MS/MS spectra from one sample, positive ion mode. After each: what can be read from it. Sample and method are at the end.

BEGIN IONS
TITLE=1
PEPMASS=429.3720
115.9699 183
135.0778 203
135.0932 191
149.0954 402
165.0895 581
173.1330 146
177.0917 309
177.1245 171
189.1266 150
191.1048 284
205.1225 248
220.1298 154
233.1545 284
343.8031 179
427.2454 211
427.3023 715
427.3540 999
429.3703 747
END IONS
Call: Best ion formula, uncertain: C29H49O2+. Retention time: 12.3 min.

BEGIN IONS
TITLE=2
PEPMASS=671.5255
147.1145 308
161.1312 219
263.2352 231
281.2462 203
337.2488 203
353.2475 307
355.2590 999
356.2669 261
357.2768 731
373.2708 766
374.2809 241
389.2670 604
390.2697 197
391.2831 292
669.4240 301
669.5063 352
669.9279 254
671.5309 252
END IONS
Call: Best ion formula, uncertain: C42H71O6+. This scan alone may not settle the call. Estimated probability 0.83. Retention time: 12.2 min.
Annotated peaks: 391.2831: C24H39O4+ | 389.2670: C24H37O4+ | 374.2809: C24H38O3+• | 373.2708: C24H37O3+ | 357.2768: C24H37O2+ | 353.2475: C24H33O2+ | 281.2462: C18H33O2+ | 263.2352: C18H31O+ | 161.1312: C12H17+

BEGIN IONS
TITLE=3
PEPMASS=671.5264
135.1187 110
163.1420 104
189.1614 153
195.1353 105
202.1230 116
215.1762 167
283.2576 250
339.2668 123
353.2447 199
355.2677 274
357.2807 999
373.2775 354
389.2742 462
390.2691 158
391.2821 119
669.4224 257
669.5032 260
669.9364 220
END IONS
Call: Best ion formula, uncertain: C42H71O6+. This scan alone may not settle the call. Some main peaks are unassigned, so the spectrum may be mixed. Retention time: 12.3 min.

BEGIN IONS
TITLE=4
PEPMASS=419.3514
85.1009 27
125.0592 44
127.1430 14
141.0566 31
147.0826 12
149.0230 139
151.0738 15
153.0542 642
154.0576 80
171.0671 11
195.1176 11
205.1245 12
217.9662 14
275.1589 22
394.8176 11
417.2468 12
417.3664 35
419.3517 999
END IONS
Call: Best ion formula, uncertain: C27H47O3+. This spectrum alone may not be enough to confirm it. Estimated probability 0.51. Retention time: 12.2 min.
Chance of each structure for C27H46O3 [M+H]+: Cc1cc(O)cc2c1OC(C)(CCCC(C)CCCC(C)CCCC(C)CO)CC2 (0.13) | something else (0.87)
Annotated peaks: 419.3517: precursor | 153.0542: C8H9O3+ | 125.0592: C7H9O2+ | 85.1009: C6H13+

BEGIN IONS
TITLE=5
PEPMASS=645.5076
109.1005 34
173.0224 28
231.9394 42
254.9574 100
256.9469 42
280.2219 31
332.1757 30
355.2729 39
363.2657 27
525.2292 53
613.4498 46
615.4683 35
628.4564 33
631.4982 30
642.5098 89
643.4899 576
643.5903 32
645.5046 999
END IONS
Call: Best ion formula, uncertain: C40H69O6+. Retention time: 12.4 min.

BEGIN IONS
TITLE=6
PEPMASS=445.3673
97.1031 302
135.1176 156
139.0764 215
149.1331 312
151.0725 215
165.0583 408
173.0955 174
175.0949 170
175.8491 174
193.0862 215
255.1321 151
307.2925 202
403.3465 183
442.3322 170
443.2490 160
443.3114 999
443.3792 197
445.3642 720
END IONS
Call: Composition C29H49O3+; not identified further. This scan alone may not settle the call. Some main peaks are unassigned, so the spectrum may be mixed. Retention time: 12.3 min.

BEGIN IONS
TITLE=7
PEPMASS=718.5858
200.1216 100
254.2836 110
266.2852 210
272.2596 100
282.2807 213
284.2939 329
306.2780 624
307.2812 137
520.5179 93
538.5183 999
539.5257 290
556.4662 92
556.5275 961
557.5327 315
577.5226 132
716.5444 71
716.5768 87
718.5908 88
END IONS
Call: Tentatively the lipid HexCer 34:0;O3 (C40H79NO9, [M+H]+). Estimated probability 0.61. Retention time: 12.4 min.
Annotated peaks: 556.5275: C34H70NO4+ | 538.5183: C34H68NO3+ | 306.2780: C20H36NO+ | 284.2939: C18H38NO+ | 254.2836: C17H36N+

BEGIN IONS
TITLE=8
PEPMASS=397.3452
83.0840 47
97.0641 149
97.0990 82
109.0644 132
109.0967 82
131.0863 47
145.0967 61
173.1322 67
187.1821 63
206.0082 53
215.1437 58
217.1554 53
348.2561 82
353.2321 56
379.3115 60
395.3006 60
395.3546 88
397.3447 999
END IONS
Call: Best ion formula, uncertain: C28H45O+. Retention time: 12.4 min.

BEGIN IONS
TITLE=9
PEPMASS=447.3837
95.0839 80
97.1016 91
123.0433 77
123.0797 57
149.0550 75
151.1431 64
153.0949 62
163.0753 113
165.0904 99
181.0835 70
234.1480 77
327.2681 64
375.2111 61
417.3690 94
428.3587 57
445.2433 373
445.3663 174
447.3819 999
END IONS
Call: Best ion formula, uncertain: C29H51O3+. This scan alone may not settle the call. Retention time: 12.2 min.

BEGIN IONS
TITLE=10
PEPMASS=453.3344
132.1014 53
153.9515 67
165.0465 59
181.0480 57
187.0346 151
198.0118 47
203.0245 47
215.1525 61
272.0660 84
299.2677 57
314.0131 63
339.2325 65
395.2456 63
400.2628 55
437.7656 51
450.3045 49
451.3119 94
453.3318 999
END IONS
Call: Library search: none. No formula scored well. By mass alone: 132.1014 C6H14NO2+. Retention time: 12.4 min.

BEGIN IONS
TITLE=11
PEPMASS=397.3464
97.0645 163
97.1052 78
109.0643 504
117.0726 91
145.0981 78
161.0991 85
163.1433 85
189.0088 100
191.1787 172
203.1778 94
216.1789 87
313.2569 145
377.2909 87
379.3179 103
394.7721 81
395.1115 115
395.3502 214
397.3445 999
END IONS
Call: Best ion formula, uncertain: C28H45O+. Retention time: 12.5 min.

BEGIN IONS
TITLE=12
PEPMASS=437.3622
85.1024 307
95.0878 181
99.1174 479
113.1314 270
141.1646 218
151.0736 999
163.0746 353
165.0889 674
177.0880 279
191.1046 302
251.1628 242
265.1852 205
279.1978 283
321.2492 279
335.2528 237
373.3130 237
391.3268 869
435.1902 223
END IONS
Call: Composition C27H49O4+; not identified further. This scan alone may not settle the call. Some main peaks are unassigned, so the spectrum may be mixed. Retention time: 12.5 min.

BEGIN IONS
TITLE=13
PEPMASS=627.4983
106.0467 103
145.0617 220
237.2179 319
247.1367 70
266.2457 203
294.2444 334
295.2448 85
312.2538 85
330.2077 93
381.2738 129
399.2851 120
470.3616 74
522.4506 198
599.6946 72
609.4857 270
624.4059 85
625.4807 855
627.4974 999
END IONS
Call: Best ion formula, uncertain: C40H67O5+. This scan alone may not settle the call. Retention time: 12.4 min.

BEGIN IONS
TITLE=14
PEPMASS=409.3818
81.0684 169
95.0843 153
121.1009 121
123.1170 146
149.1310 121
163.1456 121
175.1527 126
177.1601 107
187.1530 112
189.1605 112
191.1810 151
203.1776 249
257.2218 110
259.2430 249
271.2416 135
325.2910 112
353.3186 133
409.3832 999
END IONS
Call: Composition C30H49+; not identified further. Retention time: 12.5 min.

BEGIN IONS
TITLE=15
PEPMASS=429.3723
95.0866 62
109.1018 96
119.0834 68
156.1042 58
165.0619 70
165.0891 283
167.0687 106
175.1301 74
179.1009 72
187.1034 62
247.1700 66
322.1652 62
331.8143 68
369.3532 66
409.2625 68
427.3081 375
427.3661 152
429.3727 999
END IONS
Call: Composition C29H49O2+; not identified further. This scan alone may not settle the call. Retention time: 12.4 min.

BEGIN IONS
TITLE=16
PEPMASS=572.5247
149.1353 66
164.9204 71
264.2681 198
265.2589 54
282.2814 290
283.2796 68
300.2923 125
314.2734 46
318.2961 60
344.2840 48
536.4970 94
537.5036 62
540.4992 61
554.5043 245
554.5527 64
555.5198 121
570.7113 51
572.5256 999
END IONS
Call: Best ion formula, uncertain: C34H70NO5+. Retention time: 12.6 min.

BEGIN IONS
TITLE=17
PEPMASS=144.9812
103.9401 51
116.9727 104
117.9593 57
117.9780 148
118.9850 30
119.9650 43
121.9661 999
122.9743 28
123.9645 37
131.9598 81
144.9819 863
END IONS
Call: Reads as inorganic or metal-containing ion. Estimated probability 0.80. Retention time: 12.2 min.

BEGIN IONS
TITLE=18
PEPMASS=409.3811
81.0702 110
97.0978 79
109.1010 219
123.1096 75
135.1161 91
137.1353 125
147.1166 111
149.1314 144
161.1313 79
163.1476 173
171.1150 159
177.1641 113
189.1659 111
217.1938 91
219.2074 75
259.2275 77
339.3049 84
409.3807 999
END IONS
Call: Best ion formula, uncertain: C30H49+. Retention time: 12.5 min.

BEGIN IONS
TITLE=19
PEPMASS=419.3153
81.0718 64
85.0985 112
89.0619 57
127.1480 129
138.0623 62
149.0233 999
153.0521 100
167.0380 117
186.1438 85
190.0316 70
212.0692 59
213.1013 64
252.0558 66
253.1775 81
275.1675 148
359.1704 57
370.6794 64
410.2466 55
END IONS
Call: C26H43O4+; most likely C26H42O4 as [M+H]+. No structure assigned. Estimated probability 0.83. Retention time: 12.2 min.
Chance of each structure for C26H42O4 [M+H]+: Diisononyl phthalate, CC(C)CCCCCCOC(=O)c1ccccc1C(=O)OCCCCCCC(C)C (0.26) | Octyl decyl phthalate, CCCCCCCCCCOC(=O)c1ccccc1C(=O)OCCCCCCCC (0.04) | bis(4,5-dimethylheptyl) benzene-1,2-dicarboxylate, CCC(C)C(C)CCCOC(=O)c1ccccc1C(=O)OCCCC(C)C(C)CC (0.03) | something else (0.67)
Annotated peaks: 253.1775: C15H25O3+ | 149.0233: C8H5O3+ | 127.1480: C9H19+

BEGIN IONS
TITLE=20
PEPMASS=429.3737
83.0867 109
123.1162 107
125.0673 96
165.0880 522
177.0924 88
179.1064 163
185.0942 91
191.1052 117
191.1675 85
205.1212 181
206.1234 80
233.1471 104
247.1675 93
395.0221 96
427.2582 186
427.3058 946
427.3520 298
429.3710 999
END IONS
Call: Composition C29H49O2+; not identified further. This scan alone may not settle the call. Retention time: 12.4 min.

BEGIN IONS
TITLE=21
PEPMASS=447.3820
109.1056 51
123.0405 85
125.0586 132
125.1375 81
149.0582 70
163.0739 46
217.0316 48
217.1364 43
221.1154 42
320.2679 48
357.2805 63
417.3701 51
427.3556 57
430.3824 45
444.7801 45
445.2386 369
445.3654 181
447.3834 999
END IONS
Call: Best ion formula, uncertain: C29H51O3+. Retention time: 12.2 min.

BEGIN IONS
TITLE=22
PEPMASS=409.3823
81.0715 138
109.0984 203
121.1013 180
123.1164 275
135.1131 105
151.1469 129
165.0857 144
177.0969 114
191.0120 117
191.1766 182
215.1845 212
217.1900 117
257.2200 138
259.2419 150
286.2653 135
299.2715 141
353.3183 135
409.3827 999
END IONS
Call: Best ion formula, uncertain: C30H49+. Retention time: 12.4 min.

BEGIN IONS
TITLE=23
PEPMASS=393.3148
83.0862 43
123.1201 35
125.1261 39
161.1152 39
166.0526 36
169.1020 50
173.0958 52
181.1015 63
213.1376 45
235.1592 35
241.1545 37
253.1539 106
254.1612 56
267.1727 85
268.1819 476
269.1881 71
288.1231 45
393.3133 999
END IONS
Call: Best ion formula, uncertain: C28H41O+. Estimated probability 0.68. Retention time: 12.3 min.
Chance of each structure for C28H44O3 [M+H-2H2O]+: Ergosterol peroxide, CC(C)C(C)C=CC(C)C1CCC2C1(C)CCC1C23C=CC2(CC(O)CCC12C)OO3 (0.30) | something else (0.70)
Annotated peaks: 393.3133: precursor | 268.1819: C19H24O+• | 267.1727: C19H23O+ | 173.0958: C12H13O+

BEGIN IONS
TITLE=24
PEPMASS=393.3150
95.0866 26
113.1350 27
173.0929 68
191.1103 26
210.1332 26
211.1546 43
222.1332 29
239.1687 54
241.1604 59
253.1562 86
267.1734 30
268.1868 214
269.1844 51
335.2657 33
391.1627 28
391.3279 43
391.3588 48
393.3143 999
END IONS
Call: Best ion formula, uncertain: C28H41O+. This scan alone may not settle the call. Retention time: 12.3 min.

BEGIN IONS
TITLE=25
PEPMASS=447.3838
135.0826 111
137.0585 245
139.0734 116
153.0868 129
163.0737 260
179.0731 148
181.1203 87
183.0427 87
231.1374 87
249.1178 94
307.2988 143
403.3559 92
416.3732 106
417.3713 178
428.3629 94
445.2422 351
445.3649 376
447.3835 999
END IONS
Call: Best ion formula, uncertain: C29H51O3+. This scan alone may not settle the call. Retention time: 12.2 min.

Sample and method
Source: Mus musculus
MS platform: maXis
Material: feces
Treatment: control with PIC
Dataset: CalTech murine model autism study
Keywords: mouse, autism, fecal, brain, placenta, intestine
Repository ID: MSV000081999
